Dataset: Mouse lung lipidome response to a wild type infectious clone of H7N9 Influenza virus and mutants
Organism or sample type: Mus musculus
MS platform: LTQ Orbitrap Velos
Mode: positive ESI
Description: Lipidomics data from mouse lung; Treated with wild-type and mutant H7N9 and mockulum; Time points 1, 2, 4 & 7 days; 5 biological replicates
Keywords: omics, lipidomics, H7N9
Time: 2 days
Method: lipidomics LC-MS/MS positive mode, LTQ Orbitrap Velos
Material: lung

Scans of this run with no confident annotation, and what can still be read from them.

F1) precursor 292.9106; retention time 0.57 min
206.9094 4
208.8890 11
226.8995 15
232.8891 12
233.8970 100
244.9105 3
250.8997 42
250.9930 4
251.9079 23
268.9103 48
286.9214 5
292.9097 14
Likely inorganic or metal-containing ion. Confidence 0.80.

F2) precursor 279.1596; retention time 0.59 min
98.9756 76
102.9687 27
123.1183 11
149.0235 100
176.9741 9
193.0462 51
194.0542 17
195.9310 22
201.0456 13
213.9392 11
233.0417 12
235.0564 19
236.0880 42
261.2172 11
Ion formula C16H23O4+; adduct and structure open. A better scan would help confirm this.

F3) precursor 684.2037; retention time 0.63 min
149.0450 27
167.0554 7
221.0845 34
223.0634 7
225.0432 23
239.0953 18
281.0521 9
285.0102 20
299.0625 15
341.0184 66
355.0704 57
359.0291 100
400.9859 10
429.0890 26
Likely siloxane background ion. Confidence 0.95.

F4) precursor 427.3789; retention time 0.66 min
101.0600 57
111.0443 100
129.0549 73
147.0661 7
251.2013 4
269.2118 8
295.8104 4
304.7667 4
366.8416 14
Fragments: 129.0549 C6H9O3+, 111.0443 C6H7O2+, 101.0600 C5H9O2+. Likely formula C26H50O4 ([M+H]+, ion C26H51O4+). Class: Fatty Acyls. Confidence 0.99.
Candidates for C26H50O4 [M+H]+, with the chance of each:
bis(8-methylnonyl) hexanedioate, CC(C)CCCCCCCOC(=O)CCCCC(=O)OCCCCCCCC(C)C (21%)
didecyl hexanedioate, CCCCCCCCCCOC(=O)CCCCC(=O)OCCCCCCCCCC (8%)
bis(5-methyl-2-propan-2-ylhexyl) hexanedioate, CC(C)CCC(COC(=O)CCCCC(=O)OCC(CCC(C)C)C(C)C)C(C)C (3%)
other (68%)

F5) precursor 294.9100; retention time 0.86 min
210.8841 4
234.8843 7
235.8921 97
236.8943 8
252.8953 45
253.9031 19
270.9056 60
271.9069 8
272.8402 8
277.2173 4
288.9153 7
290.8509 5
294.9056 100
Likely inorganic or metal-containing ion. Confidence 0.80.

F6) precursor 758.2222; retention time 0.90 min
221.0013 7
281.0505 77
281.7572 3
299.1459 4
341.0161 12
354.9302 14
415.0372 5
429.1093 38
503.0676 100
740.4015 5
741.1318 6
Likely siloxane background ion. A better scan would help confirm this. Confidence 0.93.

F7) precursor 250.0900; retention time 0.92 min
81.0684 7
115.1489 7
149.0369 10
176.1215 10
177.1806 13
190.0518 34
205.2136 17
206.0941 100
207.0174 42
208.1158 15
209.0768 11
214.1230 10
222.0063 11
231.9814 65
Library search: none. No formula scored well.

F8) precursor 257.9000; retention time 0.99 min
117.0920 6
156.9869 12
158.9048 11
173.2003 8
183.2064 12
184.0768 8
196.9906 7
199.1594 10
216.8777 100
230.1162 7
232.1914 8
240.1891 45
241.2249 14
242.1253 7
Likely inorganic or metal-containing ion. A better scan would help confirm this. Confidence 0.78.

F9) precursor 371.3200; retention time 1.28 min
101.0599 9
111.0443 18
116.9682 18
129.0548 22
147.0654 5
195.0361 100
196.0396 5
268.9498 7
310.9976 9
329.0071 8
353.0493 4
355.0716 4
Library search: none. No formula scored well. Fragments with one fitting formula: 129.0548 C6H9O3+, 111.0443 C6H7O2+, 101.0599 C5H9O2+.

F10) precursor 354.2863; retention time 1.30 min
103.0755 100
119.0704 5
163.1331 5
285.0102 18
Fragment formulas: 163.1331 C8H19O3+, 119.0704 C5H11O3+, 103.0755 C5H11O2+. Best ion formula, uncertain: C17H40NO6+. Class: Organooxygen compounds. Confidence 0.68.
Candidates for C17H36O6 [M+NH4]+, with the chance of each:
CCCCOCCOCCOCOCCOCCOCCCC (50%)
other (50%)

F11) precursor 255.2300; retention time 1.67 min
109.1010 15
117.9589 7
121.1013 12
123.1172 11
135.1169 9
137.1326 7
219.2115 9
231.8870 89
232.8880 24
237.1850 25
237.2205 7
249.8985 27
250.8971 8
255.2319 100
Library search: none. No formula scored well. Fragments with one fitting formula: 137.1326 C10H17+, 109.1010 C8H13+.

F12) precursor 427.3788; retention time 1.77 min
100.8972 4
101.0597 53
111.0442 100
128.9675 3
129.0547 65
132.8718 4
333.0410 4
Fragments: 129.0547 C6H9O3+, 111.0442 C6H7O2+, 101.0597 C5H9O2+. Likely formula C26H50O4 ([M+H]+, ion C26H51O4+). Class: Fatty Acyls. Confidence 0.99.
Candidates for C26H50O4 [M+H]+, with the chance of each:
bis(8-methylnonyl) hexanedioate, CC(C)CCCCCCCOC(=O)CCCCC(=O)OCCCCCCCC(C)C (21%)
didecyl hexanedioate, CCCCCCCCCCOC(=O)CCCCC(=O)OCCCCCCCCCC (8%)
bis(5-methyl-2-propan-2-ylhexyl) hexanedioate, CC(C)CCC(COC(=O)CCCCC(=O)OCC(CCC(C)C)C(C)C)C(C)C (3%)
other (68%)

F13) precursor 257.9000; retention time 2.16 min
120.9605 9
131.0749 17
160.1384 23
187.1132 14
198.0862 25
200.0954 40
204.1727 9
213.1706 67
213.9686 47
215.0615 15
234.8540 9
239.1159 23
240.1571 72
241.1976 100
Likely inorganic or metal-containing ion. A better scan would help confirm this. Confidence 0.78.

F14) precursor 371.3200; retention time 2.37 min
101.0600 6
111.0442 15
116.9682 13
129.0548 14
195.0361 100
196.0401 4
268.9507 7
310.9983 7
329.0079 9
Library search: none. No formula scored well. Fragments with one fitting formula: 129.0548 C6H9O3+, 101.0600 C5H9O2+.

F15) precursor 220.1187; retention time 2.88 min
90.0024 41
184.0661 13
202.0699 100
Ion formula C9H18NO5+; adduct and structure open. A better scan would help confirm this. Much of the strong signal is not assigned to this ion.

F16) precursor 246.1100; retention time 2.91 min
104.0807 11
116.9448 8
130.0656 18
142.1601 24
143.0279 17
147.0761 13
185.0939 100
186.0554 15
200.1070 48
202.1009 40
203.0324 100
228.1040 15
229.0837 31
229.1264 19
Main product ions: 229.0837 C12H14NaO3+, 185.0939 C11H14NaO+, 130.0656 C9H8N+. Best ion formula, uncertain: C12H17NNaO3+.

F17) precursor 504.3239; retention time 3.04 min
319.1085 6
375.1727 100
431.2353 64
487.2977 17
Best ion formula, uncertain: C29H47NO4P+. Confidence 0.59.
Candidates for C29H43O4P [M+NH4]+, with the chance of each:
CC(C)(C)c1cc2c(c(C(C)(C)C)c1)OP(=O)(O)Oc1c(cc(C(C)(C)C)cc1C(C)(C)C)C2 (29%)
other (71%)

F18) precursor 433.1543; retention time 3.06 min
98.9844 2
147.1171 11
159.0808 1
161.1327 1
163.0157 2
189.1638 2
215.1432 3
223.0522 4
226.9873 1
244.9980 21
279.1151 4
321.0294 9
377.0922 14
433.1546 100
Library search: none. Tentative formulas, best first: C19H31O7P2+ 0.41; C24H27NaO4P+ 0.08. Precursor loses C4H8 to 377.0922. Fragments with one fitting formula: 161.1327 C12H17+, 147.1171 C11H15+.

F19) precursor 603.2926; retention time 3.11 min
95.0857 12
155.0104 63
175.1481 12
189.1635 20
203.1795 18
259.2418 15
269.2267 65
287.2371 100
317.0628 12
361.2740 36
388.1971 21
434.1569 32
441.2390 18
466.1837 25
Fragments: 287.2371 C20H31O+, 269.2267 C20H29+. Best ion formula, uncertain: C29H48O11P+. Confidence 0.69.

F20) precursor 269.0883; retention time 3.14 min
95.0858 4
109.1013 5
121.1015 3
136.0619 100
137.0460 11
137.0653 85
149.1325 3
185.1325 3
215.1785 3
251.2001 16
Ion formula C10H13N4O5+; adduct and structure open. A better scan would help confirm this.

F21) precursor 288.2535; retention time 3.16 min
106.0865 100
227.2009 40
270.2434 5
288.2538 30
Fragments: 227.2009 C14H27O2+, 106.0865 C4H12NO2+. [M+H]+ of C16H33NO3; probably Lauryl diethanolamide, CCCCCCCCCCCC(=O)N(CCO)CCO or a near isomer. Class: Fatty Acyls. Confidence 0.83.
Candidates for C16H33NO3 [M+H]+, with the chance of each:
Lauryl diethanolamide, CCCCCCCCCCCC(=O)N(CCO)CCO (43%)
other (57%)

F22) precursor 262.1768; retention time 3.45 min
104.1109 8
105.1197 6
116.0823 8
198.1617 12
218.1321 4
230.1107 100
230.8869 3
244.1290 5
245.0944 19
Best ion formula, uncertain: C11H24N3O4+. A better scan would help confirm this. Much of the strong signal is not assigned to this ion.

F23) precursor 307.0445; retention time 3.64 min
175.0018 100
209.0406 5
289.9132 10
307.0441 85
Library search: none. Tentative formulas, best first: C15H12FO4S+ 0.14. Precursor loses C5H8O4 to 175.0018.

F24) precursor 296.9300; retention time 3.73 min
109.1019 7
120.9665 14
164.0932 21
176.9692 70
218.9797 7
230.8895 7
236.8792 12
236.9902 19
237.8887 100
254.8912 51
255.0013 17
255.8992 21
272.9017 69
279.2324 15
Likely inorganic or metal-containing ion. Confidence 0.80.

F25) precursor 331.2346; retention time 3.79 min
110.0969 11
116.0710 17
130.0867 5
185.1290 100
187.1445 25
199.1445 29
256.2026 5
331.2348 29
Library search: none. Tentative formulas, best first: C15H31N4O4+ 0.74. The first would be C15H30N4O4 as [M+H]+. Under C15H31N4O4+: main product ions: 199.1445 C10H19N2O2+, 187.1445 C9H19N2O2+, 185.1290 C9H17N2O2+, 116.0710 C5H10NO2+.

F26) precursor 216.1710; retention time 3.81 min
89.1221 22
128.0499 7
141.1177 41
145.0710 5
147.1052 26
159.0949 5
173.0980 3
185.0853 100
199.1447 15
Ion formula C10H22N3O2+; adduct and structure open. A better scan would help confirm this. Much of the strong signal is not assigned to this ion.

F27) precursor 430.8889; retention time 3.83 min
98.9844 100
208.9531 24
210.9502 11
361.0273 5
Likely inorganic or metal-containing ion. Confidence 0.80.

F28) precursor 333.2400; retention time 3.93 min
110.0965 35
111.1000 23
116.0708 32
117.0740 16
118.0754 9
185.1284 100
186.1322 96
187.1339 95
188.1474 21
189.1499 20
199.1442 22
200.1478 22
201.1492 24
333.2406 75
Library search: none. No formula scored well. Fragments with one fitting formula: 116.0708 C5H10NO2+, 110.0965 C7H12N+.

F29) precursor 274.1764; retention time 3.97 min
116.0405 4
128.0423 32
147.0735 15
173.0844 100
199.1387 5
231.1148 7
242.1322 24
Best ion formula, uncertain: C12H24N3O4+. A better scan would help confirm this. Confidence 0.79.
